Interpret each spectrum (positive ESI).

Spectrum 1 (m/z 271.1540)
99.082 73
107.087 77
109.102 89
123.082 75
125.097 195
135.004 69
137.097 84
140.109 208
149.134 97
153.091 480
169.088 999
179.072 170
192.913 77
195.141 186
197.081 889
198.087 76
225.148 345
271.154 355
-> Ion C14H23O5+, likely [M+H]+ of C14H22O5; structure open. It comes off at 232 s.
Peak assignments: 99.082 = C6H11O+; 107.087 = C8H11+; 109.102 = C8H13+; 123.082 = C8H11O+; 125.097 = C8H13O+; 137.097 = C9H13O+; 153.091 = C9H13O2+; 197.081 = C10H13O4+ (loss of C4H10O); 225.148 = C13H21O3+ (loss of CH2O2); 271.154 = C14H23O5+ precursor

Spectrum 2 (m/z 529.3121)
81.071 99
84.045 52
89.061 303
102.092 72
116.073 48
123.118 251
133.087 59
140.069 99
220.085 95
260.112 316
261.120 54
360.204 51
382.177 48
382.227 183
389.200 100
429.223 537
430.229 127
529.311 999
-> By mass alone: 133.087 C6H13O3+, 102.092 C5H12NO+, 84.045 C4H6NO+, 81.071 C6H9+. No confident formula. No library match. It comes off at 232 s.

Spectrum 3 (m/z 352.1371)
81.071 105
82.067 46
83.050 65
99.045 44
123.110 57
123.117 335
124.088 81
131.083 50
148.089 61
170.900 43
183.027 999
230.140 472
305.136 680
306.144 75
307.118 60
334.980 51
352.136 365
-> By mass alone: 123.117 C9H15+. Formula candidates: C15H23NNaO7+ 0.26. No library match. It comes off at 234 s.

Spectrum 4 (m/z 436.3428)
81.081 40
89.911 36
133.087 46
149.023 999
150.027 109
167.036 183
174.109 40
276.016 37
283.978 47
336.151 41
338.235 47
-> Ion C26H46NO4+, likely [M+NH4]+ of C26H42O4; structure open. It comes off at 235 s.
Possible structures for C26H42O4 [M+NH4]+ (probability): Dinonyl phthalate, CCCCCCCCCOC(=O)c1ccccc1C(=O)OCCCCCCCCC, p=0.10; dinonan-2-yl benzene-1,3-dicarboxylate, CCCCCCCC(C)OC(=O)c1cccc(C(=O)OC(C)CCCCCCC)c1, p=0.03; Di(2,6-dimethyl-4-heptyl) phthalate, CC(C)CC(CC(C)C)OC(=O)c1ccccc1C(=O)OC(CC(C)C)CC(C)C, p=0.03; not listed, p=0.84
Peak assignments: 149.023 = C8H5O3+; 338.235 = C19H32NO4+ (loss of C7H14)

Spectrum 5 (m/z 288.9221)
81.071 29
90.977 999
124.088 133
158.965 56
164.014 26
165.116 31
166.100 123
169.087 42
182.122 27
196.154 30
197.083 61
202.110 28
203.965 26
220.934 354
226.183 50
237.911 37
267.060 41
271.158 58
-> Likely inorganic or metal-containing ion. It comes off at 235 s.

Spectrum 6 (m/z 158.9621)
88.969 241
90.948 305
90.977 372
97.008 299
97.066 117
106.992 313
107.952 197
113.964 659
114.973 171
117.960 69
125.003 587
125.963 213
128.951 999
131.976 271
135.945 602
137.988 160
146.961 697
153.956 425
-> Likely inorganic or metal-containing ion. It comes off at 235 s.

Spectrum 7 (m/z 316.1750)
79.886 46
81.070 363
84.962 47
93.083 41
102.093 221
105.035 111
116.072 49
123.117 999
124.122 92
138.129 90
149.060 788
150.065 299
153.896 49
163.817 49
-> Tentative composition C15H26NO6+. This ion alone may not settle the call. It comes off at 236 s.
Peak assignments: 81.070 = C6H9+; 105.035 = C7H5O+; 116.072 = C5H10NO2+; 123.117 = C9H15+; 138.129 = C9H16N+; 149.060 = C9H9O2+

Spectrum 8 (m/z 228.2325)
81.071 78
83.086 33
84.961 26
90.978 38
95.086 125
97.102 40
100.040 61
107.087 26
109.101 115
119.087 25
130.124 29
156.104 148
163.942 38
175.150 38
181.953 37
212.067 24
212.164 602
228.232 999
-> Tentative composition C14H30NO+. It comes off at 237 s.

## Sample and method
Listed for the study as a whole: Homo sapiens, environmental samples
MS platform: Orbitrap (Q-Exactive)
Preparation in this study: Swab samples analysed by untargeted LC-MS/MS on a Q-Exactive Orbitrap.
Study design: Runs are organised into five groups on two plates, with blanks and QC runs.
Material: swab
Repository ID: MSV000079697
